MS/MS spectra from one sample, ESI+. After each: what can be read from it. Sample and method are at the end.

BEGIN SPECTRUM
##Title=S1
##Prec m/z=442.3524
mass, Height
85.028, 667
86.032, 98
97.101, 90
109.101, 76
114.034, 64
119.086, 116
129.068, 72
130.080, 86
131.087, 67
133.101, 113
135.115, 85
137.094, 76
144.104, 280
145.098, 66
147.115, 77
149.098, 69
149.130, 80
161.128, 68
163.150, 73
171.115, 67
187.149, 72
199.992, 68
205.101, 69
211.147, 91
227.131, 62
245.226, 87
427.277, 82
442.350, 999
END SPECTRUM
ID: Tentative composition C25H48NO5+. Retention time: 2.8 min.

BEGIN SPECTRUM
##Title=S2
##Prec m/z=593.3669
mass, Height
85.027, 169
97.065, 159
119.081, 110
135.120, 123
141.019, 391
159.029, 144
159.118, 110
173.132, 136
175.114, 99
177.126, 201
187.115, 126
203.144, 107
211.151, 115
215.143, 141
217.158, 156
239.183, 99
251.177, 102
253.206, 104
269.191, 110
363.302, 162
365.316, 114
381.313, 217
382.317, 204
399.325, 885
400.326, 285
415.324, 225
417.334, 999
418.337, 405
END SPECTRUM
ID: Ion formula C33H53O9+; adduct and structure open. A better scan would help confirm this. Retention time: 2.9 min.

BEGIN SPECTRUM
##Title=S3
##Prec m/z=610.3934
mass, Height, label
97.063, 147, 
109.101, 82, C8H13+
121.102, 87, C9H13+
123.115, 82, 
141.018, 301, C6H5O4+
165.086, 94, 
177.119, 115, 
178.133, 74, 
184.072, 76, 
193.196, 82, C14H25+
197.049, 86, 
209.134, 72, 
241.079, 74, 
267.127, 135, C17H17NO2+•
269.122, 139, C10H21O8+
269.189, 111, C19H25O+
271.208, 106, 
285.244, 255, C17H33O3+
286.250, 78, 
299.233, 79, 
381.316, 388, C27H41O+
382.320, 140, 
399.324, 467, C27H43O2+
400.324, 190, 
417.336, 999, C27H45O3+ (loss of C6H11NO6)
418.341, 238, 
443.156, 87, 
444.167, 82, 
END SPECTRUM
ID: Tentative composition C33H56NO9+. Confidence 0.56. Retention time: 2.9 min.

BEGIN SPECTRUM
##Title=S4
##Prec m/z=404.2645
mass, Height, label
81.069, 83, C6H9+
93.069, 45, C7H9+
95.012, 157, C5H3O2+
95.084, 185, 
97.099, 77, 
99.008, 38, 
109.101, 220, C8H13+
111.117, 87, C8H15+
113.023, 137, C5H5O3+
123.116, 196, C9H15+
131.033, 74, C5H7O4+
135.117, 43, C10H15+
137.133, 177, C10H17+
141.018, 999, C6H5O4+
142.021, 106, 
144.981, 44, 
147.079, 36, 
159.030, 35, 
159.117, 44, C12H15+
181.004, 51, 
193.195, 70, C14H25+
211.207, 51, C14H27O+ (loss of C6H11NO6)
287.116, 35, 
309.175, 32, 
319.163, 33, 
337.166, 61, 
355.177, 31, 
379.179, 42, 
END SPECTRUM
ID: Ion C20H38NO7+, likely [M+NH4]+ of C20H34O7; structure open. A better scan would help confirm this. Confidence 0.73. Retention time: 2.9 min.
Chance of each structure for C20H34O7 [M+NH4]+: CCCCCCCCCCCCCC(=O)OCC(O)C1OC(=O)C(O)=C1O, p=0.29; CCCCCCCCCCCCOC1=C(O)C(C(O)COC(C)=O)OC1=O, p=0.04; something else, p=0.67

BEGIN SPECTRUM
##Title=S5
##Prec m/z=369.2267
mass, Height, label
81.070, 267, C6H9+
85.028, 999, C4H5O2+
91.055, 234, C7H7+
95.084, 452, 
105.070, 197, C8H9+
107.086, 197, C8H11+
109.101, 805, C8H13+
111.081, 280, C7H11O+
119.084, 172, 
121.099, 199, 
123.116, 581, C9H15+
131.088, 164, 
133.101, 240, C10H13+
135.119, 431, 
137.134, 272, C10H17+
144.103, 636, 
145.101, 237, C11H13+
147.118, 339, C11H15+
149.130, 237, 
151.149, 178, C11H19+
153.094, 267, 
159.032, 170, 
159.080, 205, C11H11O+
159.118, 310, C12H15+
171.115, 245, 
189.071, 164, C15H9+ (loss of C5H24O6)
189.165, 226, 
193.197, 178, 
END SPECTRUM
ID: Ion C20H33O6+, likely [M+H]+ of C20H32O6; structure open. Confidence 0.73. Retention time: 2.9 min.

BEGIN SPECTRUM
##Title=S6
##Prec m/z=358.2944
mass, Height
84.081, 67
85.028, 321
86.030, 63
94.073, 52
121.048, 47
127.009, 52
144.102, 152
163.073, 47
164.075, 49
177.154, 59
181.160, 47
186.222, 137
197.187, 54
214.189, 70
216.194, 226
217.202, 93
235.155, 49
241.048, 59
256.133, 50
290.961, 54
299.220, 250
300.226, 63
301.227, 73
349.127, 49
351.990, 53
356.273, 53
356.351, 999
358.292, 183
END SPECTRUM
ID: Tentative composition C20H40NO4+. A better scan would help confirm this. Retention time: 3.0 min.

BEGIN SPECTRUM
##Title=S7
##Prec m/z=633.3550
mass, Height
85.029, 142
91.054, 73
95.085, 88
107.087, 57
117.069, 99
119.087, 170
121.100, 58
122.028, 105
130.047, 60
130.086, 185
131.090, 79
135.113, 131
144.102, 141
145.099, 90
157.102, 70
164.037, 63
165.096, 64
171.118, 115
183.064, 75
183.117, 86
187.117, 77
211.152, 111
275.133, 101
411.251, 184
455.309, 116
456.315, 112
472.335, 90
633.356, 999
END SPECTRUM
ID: Low-mass fragments fit 157.102 C12H13+, 91.054 C7H7+, 85.029 C4H5O2+. Possible markers: 91.054 (benzyl or tropylium). Retention time: 3.0 min.

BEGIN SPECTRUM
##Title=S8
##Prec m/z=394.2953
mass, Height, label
79.054, 146, C6H7+
83.049, 120, C5H7O+
84.081, 103, C5H10N+
85.028, 999, C4H5O2+
86.034, 107, 
91.053, 96, C7H7+
95.050, 118, 
95.085, 122, C7H11+
107.085, 315, C8H11+
121.100, 188, C9H13+
123.077, 96, 
129.077, 94, 
131.082, 184, 
135.081, 181, C9H11O+
135.113, 118, 
138.104, 94, 
141.020, 221, 
144.101, 391, C7H14NO2+
145.104, 179, 
157.050, 125, C7H9O4+
159.029, 116, 
189.163, 184, C14H21+
191.180, 240, C14H23+
215.176, 127, 
233.186, 98, 
234.194, 107, 
392.292, 101, 
394.296, 870, 
END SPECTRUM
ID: Tentative composition C23H40NO4+. Confidence 0.80. Retention time: 3.1 min.

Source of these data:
Source: Mus musculus
Mass spectrometer: impact
Material: feces
Genotype: ApoE knockout
Title: ApoE-Knockout Mice Hypoxia Antibiotics
Tags: Fecal, Mouse, Hypoxia
